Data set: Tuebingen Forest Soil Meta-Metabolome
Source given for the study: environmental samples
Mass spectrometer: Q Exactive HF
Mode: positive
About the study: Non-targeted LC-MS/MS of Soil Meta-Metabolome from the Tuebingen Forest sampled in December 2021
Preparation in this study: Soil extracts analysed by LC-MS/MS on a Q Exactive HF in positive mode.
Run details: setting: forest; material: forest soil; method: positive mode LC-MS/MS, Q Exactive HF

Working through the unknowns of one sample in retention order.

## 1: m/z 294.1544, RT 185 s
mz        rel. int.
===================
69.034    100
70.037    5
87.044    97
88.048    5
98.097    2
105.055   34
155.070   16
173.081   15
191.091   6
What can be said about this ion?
Likely 3R-[3R-(3R-Hydroxybutyryloxy)-butyryloxy)buteric acid, CC(O)CC(=O)OC(C)CC(=O)OC(C)CC(=O)O (C12H20O7, [M+NH4]+).
Fragment ions: 69.034: C4H5O+; 87.044: C4H7O2+; 105.055: C4H9O3+; 155.070: C8H11O3+; 173.081: C8H13O4+; 191.091: C8H15O5+
Chance of each structure for C12H20O7 [M+NH4]+: 3R-[3R-(3R-Hydroxybutyryloxy)-butyryloxy)buteric acid, CC(O)CC(=O)OC(C)CC(=O)OC(C)CC(=O)O 0.70; 2-[3-(4-hydroxybutanoyloxy)butanoyloxy]butanoic acid, CCC(OC(=O)CC(C)OC(=O)CCCO)C(=O)O 0.04; other 0.26

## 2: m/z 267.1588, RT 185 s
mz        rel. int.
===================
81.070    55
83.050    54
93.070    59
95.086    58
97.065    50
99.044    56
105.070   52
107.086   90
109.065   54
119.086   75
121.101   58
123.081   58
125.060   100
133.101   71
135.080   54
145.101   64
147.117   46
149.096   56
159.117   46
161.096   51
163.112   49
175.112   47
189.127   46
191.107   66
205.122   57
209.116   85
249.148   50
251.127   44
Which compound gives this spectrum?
Likely formula C15H22O4 ([M+H]+, ion C15H23O4+).
Fragment ions: 81.070: C6H9+; 83.050: C5H7O+; 93.070: C7H9+; 95.086: C7H11+; 97.065: C6H9O+; 99.044: C5H7O2+; 105.070: C8H9+; 107.086: C8H11+; 109.065: C7H9O+; 119.086: C9H11+; 125.060: C7H9O2+; 147.117: C11H15+; 161.096: C11H13O+; 163.112: C11H15O+; 175.112: C12H15O+ (loss of C3H8O3); 189.127: C13H17O+ (loss of C2H6O3); 191.107: C12H15O2+ (loss of C3H8O2); 205.122: C13H17O2+ (loss of C2H6O2); 249.148: C15H21O3+ (loss of H2O)
Chance of each structure: CC1=COC2OC3(C)CCC4C(C)CCC1C24OO3 as [M+H]+ 0.30; Dihydroartemisinin, CC1CCC2C(C)C(O)OC3OC4(C)CCC1C32OO4 as [M+H-H2O]+ 0.12; C=C1C(O)OC2OC3(C)CCC4C(C)CCC1C24O3 as [M+H]+ 0.07; C=C1CCC2C(C)C(=O)OC2C(O)C2(C)CCC1O2 as [M+H]+ 0.03; other 0.48

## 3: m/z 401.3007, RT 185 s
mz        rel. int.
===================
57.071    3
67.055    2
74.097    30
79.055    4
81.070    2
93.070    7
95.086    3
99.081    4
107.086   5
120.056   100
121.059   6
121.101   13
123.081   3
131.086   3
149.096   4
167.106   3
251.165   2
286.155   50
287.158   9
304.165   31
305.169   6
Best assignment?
Tentative composition C21H41N2O5+. This ion alone may not settle the call.

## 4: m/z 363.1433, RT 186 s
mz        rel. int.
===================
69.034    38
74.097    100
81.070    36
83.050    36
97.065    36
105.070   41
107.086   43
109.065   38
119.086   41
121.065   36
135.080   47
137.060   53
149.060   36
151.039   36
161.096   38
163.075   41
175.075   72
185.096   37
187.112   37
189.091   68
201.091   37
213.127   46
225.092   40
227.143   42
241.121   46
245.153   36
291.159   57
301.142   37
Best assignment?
Tentative composition C19H23O7+.
Fragment ions: 69.034: C4H5O+; 81.070: C6H9+; 83.050: C5H7O+; 97.065: C6H9O+; 105.070: C8H9+; 107.086: C8H11+; 109.065: C7H9O+; 119.086: C9H11+; 121.065: C8H9O+; 137.060: C8H9O2+; 149.060: C9H9O2+; 151.039: C8H7O3+; 161.096: C11H13O+; 163.075: C10H11O2+; 175.075: C11H11O2+; 185.096: C13H13O+; 187.112: C13H15O+; 189.091: C12H13O2+; 201.091: C13H13O2+; 225.092: C15H13O2+; 227.143: C16H19O+; 245.153: C16H21O2+

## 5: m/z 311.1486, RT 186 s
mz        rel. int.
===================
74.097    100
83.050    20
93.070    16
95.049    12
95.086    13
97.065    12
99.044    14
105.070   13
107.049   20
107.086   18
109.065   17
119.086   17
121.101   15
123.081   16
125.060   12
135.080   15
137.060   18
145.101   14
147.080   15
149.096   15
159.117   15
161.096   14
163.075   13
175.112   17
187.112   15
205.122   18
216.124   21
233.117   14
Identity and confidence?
Likely formula C16H22O6 ([M+H]+, ion C16H23O6+).
Fragment ions: 83.050: C5H7O+; 93.070: C7H9+; 95.049: C6H7O+; 95.086: C7H11+; 97.065: C6H9O+; 99.044: C5H7O2+; 105.070: C8H9+; 107.049: C7H7O+; 107.086: C8H11+; 109.065: C7H9O+; 119.086: C9H11+; 125.060: C7H9O2+; 137.060: C8H9O2+; 161.096: C11H13O+; 163.075: C10H11O2+; 175.112: C12H15O+; 187.112: C13H15O+; 205.122: C13H17O2+; 233.117: C14H17O3+ (loss of C2H6O3)

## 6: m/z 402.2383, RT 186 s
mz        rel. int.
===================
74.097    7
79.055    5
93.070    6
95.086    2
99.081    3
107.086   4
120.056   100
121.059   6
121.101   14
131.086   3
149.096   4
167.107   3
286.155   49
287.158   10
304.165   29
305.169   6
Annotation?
Low-mass fragments fit 120.056 C6H6N3+, 93.070 C7H9+, 74.097 C4H12N+. No confident formula. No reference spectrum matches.

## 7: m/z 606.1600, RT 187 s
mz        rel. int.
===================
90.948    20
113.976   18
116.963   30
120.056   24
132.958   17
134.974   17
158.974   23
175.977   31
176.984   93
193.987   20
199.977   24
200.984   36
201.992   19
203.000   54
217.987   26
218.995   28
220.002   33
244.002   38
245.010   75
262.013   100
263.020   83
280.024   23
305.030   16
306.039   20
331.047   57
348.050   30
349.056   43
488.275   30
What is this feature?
Low-mass fragments fit 120.056 C6H6N3+. No confident formula. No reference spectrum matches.

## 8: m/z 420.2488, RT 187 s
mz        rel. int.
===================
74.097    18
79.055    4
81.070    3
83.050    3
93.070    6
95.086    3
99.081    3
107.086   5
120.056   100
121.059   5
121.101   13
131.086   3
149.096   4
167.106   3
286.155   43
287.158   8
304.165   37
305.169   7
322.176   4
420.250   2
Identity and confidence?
Low-mass fragments fit 120.056 C6H6N3+, 93.070 C7H9+, 74.097 C4H12N+. No confident formula. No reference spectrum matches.
